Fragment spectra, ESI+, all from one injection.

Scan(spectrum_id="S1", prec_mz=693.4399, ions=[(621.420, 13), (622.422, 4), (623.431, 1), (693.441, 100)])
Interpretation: C33H66NaO13+; most likely C33H66O13 as [M+Na]+. No structure assigned. Another ion of the same compound would help confirm this. RT 6.0 min.

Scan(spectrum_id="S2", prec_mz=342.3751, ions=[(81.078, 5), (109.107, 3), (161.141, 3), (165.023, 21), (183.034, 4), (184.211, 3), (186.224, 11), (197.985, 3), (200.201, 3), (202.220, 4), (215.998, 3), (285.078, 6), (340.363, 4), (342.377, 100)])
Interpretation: Composition C22H48NO+; not identified further. A better scan would help confirm this. RT 6.1 min.

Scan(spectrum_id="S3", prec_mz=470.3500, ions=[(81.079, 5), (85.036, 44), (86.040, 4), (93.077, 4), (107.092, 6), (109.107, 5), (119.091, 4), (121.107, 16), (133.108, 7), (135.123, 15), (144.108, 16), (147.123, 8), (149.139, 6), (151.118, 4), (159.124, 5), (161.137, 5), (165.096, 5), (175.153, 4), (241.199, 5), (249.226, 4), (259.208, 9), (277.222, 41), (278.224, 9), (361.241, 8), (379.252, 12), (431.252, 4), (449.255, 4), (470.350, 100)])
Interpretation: By mass alone: 159.124 C6H15N4O+. No formula scored well. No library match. RT 6.2 min.

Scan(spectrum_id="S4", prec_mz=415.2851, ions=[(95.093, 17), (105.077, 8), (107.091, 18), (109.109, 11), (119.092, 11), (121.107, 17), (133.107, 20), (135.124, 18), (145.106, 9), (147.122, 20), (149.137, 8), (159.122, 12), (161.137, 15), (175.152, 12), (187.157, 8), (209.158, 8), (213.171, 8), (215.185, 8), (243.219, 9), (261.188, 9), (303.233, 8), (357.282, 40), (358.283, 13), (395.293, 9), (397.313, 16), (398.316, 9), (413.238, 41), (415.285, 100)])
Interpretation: Composition C24H40NaO4+; not identified further. A better scan would help confirm this. Some main peaks are unassigned, so the spectrum may be mixed. RT 6.2 min.

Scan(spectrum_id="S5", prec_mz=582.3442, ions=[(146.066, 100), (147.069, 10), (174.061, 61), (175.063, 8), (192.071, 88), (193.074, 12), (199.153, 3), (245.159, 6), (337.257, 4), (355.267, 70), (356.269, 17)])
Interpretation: Composition C34H48NO7+; not identified further. A better scan would help confirm this. RT 6.2 min.

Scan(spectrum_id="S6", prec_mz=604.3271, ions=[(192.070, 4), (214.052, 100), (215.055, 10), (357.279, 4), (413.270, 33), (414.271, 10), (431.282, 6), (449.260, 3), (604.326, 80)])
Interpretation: Best ion formula, uncertain: C34H47NNaO7+. RT 6.3 min.
Structure candidates for C34H47NO7 [M+Na]+, most likely first: CC(CCC(=O)O)C1CCC2C3C(O)CC4CC(OC(=O)CC5C(=O)Nc6ccccc65)CCC4(C)C3CC(O)C12C (in silico) 0.23; none of these 0.77
Peaks: 604.326 precursor; 214.052 C12H8NO3+

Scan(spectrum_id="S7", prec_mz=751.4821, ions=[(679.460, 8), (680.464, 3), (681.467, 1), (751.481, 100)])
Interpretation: Best ion formula, uncertain: C36H72NaO14+. Another ion of the same compound would help confirm this. RT 6.3 min.

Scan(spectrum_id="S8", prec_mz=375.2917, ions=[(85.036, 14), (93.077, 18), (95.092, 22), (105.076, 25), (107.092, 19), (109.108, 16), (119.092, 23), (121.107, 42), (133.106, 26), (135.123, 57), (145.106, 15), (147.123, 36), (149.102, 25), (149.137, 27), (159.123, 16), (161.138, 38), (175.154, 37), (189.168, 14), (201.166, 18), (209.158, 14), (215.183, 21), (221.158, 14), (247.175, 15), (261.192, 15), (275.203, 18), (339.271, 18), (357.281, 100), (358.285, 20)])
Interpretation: Composition C24H39O3+; not identified further. Some main peaks are unassigned, so the spectrum may be mixed. RT 6.4 min.

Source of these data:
Source: Mus musculus
Instrument: impact
Preparation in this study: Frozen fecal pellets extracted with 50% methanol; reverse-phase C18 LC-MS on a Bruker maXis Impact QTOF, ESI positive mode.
Extract: 50% methanol
Latitude and longitude as deposited: 32.84 N, 117.26 W
Time: day 0 post-infection
Method: LC-MS C18 positive ESI, maXis Impact
Health: Chagas disease (infected)
Infection phase: pre
Treatment: Trypanosoma cruzi infection (CL+Luc)
Material: feces
Tags: Chagas, fecal, Trypanosoma cruzi
